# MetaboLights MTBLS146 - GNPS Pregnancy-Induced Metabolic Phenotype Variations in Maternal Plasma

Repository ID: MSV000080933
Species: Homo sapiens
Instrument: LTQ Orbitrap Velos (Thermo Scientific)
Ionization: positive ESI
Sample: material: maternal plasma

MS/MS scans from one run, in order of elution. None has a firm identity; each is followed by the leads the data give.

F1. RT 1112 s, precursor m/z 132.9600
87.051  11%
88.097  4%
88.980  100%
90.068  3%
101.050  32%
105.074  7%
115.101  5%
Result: Likely inorganic or metal-containing ion. A better scan would help confirm this. Estimated probability 0.78.

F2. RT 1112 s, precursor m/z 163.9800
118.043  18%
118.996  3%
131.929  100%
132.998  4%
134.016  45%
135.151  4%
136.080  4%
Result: Likely inorganic or metal-containing ion. A better scan would help confirm this. Estimated probability 0.78.

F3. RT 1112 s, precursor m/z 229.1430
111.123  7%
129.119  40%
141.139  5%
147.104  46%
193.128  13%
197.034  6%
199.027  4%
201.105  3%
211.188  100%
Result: Composition C12H21O4+; not identified further. A better scan would help confirm this. Some main peaks are unassigned, so the spectrum may be mixed.

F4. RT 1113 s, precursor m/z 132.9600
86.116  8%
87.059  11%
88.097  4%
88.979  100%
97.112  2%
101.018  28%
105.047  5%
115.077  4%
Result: Likely inorganic or metal-containing ion. A better scan would help confirm this. Estimated probability 0.78.

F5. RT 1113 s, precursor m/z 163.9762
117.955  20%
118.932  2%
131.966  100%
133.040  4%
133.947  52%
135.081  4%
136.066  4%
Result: Likely inorganic or metal-containing ion. Estimated probability 0.65.

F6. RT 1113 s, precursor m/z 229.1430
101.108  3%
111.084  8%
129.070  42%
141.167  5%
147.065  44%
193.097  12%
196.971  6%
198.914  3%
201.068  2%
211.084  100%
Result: Best ion formula, uncertain: C12H21O4+. A better scan would help confirm this. Some main peaks are unassigned, so the spectrum may be mixed.

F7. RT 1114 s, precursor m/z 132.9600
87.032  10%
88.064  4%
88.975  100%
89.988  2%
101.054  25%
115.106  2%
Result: Likely inorganic or metal-containing ion. A better scan would help confirm this. Estimated probability 0.78.

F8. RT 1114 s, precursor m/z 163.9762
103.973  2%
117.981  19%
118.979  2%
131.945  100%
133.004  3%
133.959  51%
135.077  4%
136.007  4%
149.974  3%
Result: Likely inorganic or metal-containing ion. A better scan would help confirm this. Estimated probability 0.69.

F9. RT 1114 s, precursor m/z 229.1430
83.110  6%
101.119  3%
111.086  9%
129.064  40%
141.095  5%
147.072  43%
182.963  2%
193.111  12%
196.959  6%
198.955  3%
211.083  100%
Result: Best ion formula, uncertain: C12H21O4+. A better scan would help confirm this. Some main peaks are unassigned, so the spectrum may be mixed.

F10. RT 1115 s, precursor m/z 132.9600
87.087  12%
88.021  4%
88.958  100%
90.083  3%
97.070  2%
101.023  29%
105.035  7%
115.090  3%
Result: Likely inorganic or metal-containing ion. A better scan would help confirm this. Estimated probability 0.78.

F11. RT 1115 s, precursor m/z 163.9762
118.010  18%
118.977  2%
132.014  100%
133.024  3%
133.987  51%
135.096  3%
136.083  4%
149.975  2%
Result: Likely inorganic or metal-containing ion. A better scan would help confirm this. Estimated probability 0.77.

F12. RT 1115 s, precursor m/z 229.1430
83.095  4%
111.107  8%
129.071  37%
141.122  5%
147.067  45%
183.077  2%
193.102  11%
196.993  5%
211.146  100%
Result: Composition C12H21O4+; not identified further. A better scan would help confirm this. Some main peaks are unassigned, so the spectrum may be mixed.

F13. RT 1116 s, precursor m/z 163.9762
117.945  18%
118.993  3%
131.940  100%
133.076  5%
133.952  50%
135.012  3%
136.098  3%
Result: Likely inorganic or metal-containing ion. A better scan would help confirm this. Estimated probability 0.70.

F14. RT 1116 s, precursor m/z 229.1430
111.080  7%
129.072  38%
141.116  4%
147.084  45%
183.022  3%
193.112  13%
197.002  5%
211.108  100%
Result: Best ion formula, uncertain: C12H21O4+. A better scan would help confirm this. Some main peaks are unassigned, so the spectrum may be mixed.

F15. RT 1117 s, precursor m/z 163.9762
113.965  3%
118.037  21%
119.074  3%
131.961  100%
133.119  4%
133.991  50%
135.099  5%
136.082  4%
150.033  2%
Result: Likely inorganic or metal-containing ion. A better scan would help confirm this. Estimated probability 0.78.

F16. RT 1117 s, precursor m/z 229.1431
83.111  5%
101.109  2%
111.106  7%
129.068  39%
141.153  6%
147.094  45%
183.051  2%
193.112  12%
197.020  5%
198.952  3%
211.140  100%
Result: Composition C12H21O4+; not identified further. A better scan would help confirm this. Some main peaks are unassigned, so the spectrum may be mixed.

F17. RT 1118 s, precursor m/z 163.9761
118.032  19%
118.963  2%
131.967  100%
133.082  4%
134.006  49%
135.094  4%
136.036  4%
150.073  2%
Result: Likely inorganic or metal-containing ion. A better scan would help confirm this. Estimated probability 0.71.

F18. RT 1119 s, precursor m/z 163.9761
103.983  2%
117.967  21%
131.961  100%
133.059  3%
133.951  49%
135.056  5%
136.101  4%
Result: Probably not a sample metabolite as such: iron adduct ion, FeC3H8O4+. A better scan would help confirm this. Estimated probability 0.85.

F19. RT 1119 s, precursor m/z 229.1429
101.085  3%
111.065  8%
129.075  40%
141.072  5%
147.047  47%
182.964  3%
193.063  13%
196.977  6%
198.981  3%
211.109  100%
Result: Composition C12H21O4+; not identified further. A better scan would help confirm this. Some main peaks are unassigned, so the spectrum may be mixed.
